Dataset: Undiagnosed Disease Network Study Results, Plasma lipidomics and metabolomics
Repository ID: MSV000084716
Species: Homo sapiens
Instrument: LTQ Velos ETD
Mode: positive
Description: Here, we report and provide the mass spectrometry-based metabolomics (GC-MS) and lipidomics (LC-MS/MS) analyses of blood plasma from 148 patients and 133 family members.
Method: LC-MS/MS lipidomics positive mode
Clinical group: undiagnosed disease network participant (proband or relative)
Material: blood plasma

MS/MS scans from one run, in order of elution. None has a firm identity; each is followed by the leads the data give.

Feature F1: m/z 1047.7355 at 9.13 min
+++ 30-100%: 104.1071 [C5H14NO+], 184.0737 [C5H15NO4P+], 524.3718
++ 5-30%: 506.3616, 525.3752
+ 0-5%: 507.3646
Annotation: The ion is C52H109N2O14P2+. Likely class: Glycerophospholipids.

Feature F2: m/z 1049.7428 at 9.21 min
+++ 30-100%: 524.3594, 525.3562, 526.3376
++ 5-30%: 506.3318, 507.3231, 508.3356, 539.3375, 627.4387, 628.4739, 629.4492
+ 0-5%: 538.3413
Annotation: The ion is C52H109N2O14P2+. The selected precursor is its M+2 isotope peak.

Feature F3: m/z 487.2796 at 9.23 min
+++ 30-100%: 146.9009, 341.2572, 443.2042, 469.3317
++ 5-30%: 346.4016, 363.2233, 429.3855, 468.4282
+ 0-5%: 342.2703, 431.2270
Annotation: Best ion formula, uncertain: C23H45NaO7P+. A better scan would help confirm this.

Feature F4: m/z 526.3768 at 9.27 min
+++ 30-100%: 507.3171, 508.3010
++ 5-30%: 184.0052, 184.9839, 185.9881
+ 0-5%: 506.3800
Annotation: Best ion formula, uncertain: C26H55NO7P+. The selected precursor is its M+2 isotope peak.

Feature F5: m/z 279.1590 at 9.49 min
+++ 30-100%: 149.0235 [C8H5O3+]
++ 5-30%: 95.0854 [C7H11+], 109.1012 [C8H13+], 123.1169 [C9H15+], 137.1326 [C10H17+]
+ 0-5%: 173.1326, 261.2218
Annotation: Likely formula C16H22O4 ([M+H]+, ion C16H23O4+). Likely class: Benzene and substituted derivatives.
Ranked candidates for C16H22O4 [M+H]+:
Dibutyl phthalate, CCCCOC(=O)c1ccccc1C(=O)OCCCC, p=0.30
Diisobutyl phthalate, CC(C)COC(=O)c1ccccc1C(=O)OCC(C)C, p=0.07
MEHP, CCCCC(CC)COC(=O)c1ccccc1C(=O)O, p=0.05
other, p=0.58

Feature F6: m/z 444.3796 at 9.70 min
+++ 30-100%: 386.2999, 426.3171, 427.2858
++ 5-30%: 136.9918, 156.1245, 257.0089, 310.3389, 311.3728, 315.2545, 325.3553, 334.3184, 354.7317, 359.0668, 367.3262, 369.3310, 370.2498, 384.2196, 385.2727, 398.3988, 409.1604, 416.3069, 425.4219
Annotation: Reads as siloxane background ion. A better scan would help confirm this.

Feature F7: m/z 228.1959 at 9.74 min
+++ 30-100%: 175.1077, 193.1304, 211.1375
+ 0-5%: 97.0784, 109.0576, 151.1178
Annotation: Best ion formula, uncertain: C13H26NO2+. A better scan would help confirm this. Much of the strong signal is not assigned to this ion.

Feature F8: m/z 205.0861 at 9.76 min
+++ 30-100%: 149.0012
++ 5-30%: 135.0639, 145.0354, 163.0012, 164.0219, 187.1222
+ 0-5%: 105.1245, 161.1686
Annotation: Best ion formula, uncertain: C12H13O3+. A better scan would help confirm this. Much of the strong signal is not assigned to this ion.

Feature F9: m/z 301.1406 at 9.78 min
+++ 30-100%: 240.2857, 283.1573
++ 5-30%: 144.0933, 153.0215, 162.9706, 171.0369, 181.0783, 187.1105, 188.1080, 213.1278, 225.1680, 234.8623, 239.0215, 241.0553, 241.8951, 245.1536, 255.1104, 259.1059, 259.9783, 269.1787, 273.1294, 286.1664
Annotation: The ion is C16H22NaO4+. This ion alone may not settle the call. Much of the strong signal is not assigned to this ion.

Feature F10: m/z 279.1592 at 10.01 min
+++ 30-100%: 149.0235 [C8H5O3+]
++ 5-30%: 95.0854 [C7H11+], 109.1010 [C8H13+], 123.1167 [C9H15+]
+ 0-5%: 137.1325 [C10H17+], 261.2224
Annotation: [M+H]+ of C16H22O4; a weak lead is Dibutyl phthalate, CCCCOC(=O)c1ccccc1C(=O)OCCCC or something close to it. Likely class: Benzene and substituted derivatives.
Ranked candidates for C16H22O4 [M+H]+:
Dibutyl phthalate, CCCCOC(=O)c1ccccc1C(=O)OCCCC, p=0.51
Diisobutyl phthalate, CC(C)COC(=O)c1ccccc1C(=O)OCC(C)C, p=0.07
MEHP, CCCCC(CC)COC(=O)c1ccccc1C(=O)O, p=0.05
other, p=0.37

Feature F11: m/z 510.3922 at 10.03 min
+++ 30-100%: 104.1069 [C5H14NO+], 510.3918 [C26H57NO6P+ precursor]
++ 5-30%: 184.0736 [C5H15NO4P+]
+ 0-5%: 125.0000
Annotation: Probably LPC O-18:0, C26H56NO6P, as [M+H]+.

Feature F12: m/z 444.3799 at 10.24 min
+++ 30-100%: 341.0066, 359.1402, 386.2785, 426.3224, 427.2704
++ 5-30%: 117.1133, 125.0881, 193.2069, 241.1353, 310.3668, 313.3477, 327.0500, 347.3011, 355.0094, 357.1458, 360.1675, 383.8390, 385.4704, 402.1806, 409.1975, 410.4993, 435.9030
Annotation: Reads as siloxane background ion. A better scan would help confirm this.

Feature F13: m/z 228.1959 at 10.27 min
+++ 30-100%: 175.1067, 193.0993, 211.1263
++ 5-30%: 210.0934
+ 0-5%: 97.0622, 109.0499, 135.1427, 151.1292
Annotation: Best ion formula, uncertain: C13H26NO2+. A better scan would help confirm this. Much of the strong signal is not assigned to this ion.

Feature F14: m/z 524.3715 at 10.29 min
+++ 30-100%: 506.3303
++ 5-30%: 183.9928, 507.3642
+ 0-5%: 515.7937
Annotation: Best ion formula, uncertain: C26H55NO7P+. Much of the strong signal is not assigned to this ion.

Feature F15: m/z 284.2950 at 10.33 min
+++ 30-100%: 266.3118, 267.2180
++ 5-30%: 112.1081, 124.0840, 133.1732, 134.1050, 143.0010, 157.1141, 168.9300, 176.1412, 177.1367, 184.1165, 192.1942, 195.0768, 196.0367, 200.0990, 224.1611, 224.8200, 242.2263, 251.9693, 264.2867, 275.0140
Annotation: Best ion formula, uncertain: C18H38NO+. Much of the strong signal is not assigned to this ion.
